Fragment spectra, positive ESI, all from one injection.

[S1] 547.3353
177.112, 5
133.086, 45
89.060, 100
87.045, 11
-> Fragments with one fitting formula: 89.060 C4H9O2+, 87.045 C4H7O2+. Possible markers: 89.060 (polyethylene glycol unit). RT 25.7 min.

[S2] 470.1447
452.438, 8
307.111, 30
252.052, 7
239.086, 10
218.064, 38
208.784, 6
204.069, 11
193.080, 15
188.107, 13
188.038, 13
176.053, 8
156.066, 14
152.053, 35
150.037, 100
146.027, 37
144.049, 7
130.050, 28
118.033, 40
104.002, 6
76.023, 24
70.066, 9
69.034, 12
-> Fragments with one fitting formula: 130.050 C5H8NO3+, 70.066 C4H8N+. RT 25.7 min.

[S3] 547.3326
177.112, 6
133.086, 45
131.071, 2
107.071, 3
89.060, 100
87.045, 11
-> Fragments with one fitting formula: 89.060 C4H9O2+, 87.045 C4H7O2+. Possible markers: 89.060 (polyethylene glycol unit). RT 25.9 min.

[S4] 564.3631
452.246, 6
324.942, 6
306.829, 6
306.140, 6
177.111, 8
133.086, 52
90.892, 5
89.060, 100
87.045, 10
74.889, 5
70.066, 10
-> Fragments with one fitting formula: 89.060 C4H9O2+, 87.045 C4H7O2+, 70.066 C4H8N+. Possible markers: 89.060 (polyethylene glycol unit). RT 25.6 min.

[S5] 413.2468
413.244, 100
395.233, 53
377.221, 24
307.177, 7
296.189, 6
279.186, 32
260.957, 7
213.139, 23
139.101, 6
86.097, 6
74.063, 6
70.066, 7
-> Fragments with one fitting formula: 86.097 C5H12N+, 70.066 C4H8N+. RT 26.0 min.

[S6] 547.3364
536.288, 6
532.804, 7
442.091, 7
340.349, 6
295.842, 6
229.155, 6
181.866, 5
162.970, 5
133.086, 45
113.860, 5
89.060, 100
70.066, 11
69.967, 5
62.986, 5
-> Fragments with one fitting formula: 89.060 C4H9O2+, 70.066 C4H8N+. Possible markers: 89.060 (polyethylene glycol unit). RT 25.6 min.

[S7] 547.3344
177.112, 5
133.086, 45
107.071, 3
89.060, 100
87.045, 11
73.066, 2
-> Fragments with one fitting formula: 89.060 C4H9O2+, 87.045 C4H7O2+. Possible markers: 89.060 (polyethylene glycol unit). RT 25.7 min.

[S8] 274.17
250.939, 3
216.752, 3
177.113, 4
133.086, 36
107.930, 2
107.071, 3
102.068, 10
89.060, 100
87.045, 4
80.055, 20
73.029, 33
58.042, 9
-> Fragments with one fitting formula: 73.029 C3H5O2+. RT 25.8 min.

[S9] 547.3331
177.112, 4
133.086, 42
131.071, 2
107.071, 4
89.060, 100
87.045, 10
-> Fragments with one fitting formula: 89.060 C4H9O2+, 87.045 C4H7O2+. Possible markers: 89.060 (polyethylene glycol unit). RT 25.8 min.

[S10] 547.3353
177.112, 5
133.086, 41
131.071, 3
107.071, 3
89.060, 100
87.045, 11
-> Fragments with one fitting formula: 89.060 C4H9O2+, 87.045 C4H7O2+. Possible markers: 89.060 (polyethylene glycol unit). RT 25.7 min.

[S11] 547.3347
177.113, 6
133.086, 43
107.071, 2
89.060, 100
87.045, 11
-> Fragments with one fitting formula: 89.060 C4H9O2+, 87.045 C4H7O2+. Possible markers: 89.060 (polyethylene glycol unit). RT 25.9 min.

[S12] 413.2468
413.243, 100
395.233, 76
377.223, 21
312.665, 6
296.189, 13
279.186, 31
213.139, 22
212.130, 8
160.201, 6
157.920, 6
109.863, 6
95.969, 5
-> No confident match or formula. RT 26.0 min.

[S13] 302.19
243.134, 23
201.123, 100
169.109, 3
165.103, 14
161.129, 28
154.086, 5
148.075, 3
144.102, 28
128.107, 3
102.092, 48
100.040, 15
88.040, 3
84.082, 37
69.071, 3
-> Fragments with one fitting formula: 100.040 C4H6NO2+, 84.082 C5H10N+. Possible markers: 84.082 (lysine or pipecolate immonium). RT 25.6 min.

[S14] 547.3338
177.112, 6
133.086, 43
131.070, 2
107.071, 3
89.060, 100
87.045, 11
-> Fragments with one fitting formula: 89.060 C4H9O2+, 87.045 C4H7O2+. Possible markers: 89.060 (polyethylene glycol unit). RT 25.8 min.

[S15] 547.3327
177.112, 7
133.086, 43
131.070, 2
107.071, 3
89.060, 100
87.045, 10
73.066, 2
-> Fragments with one fitting formula: 89.060 C4H9O2+, 87.045 C4H7O2+. Possible markers: 89.060 (polyethylene glycol unit). RT 25.8 min.

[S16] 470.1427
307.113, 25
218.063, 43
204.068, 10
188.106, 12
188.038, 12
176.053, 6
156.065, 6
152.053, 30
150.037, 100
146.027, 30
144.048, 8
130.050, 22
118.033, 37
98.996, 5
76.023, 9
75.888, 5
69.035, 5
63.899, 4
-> Fragments with one fitting formula: 130.050 C5H8NO3+. RT 25.8 min.

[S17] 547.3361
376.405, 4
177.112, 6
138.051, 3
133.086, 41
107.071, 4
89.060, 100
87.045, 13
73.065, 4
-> Fragments with one fitting formula: 89.060 C4H9O2+, 87.045 C4H7O2+. Possible markers: 89.060 (polyethylene glycol unit). RT 26.0 min.

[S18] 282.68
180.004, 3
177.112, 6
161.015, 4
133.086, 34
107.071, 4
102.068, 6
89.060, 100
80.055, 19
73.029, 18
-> Fragments with one fitting formula: 73.029 C3H5O2+. RT 25.8 min.

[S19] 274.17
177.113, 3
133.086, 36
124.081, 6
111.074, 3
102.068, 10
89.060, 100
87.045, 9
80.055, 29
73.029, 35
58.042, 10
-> Fragments with one fitting formula: 73.029 C3H5O2+. RT 25.8 min.

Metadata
Source: Streptomyces coelicolor
Instrument: Diones UltiMate 3000
Preparation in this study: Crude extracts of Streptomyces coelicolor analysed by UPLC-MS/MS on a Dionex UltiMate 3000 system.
Dataset: Streptomyces data August 2019
Accession: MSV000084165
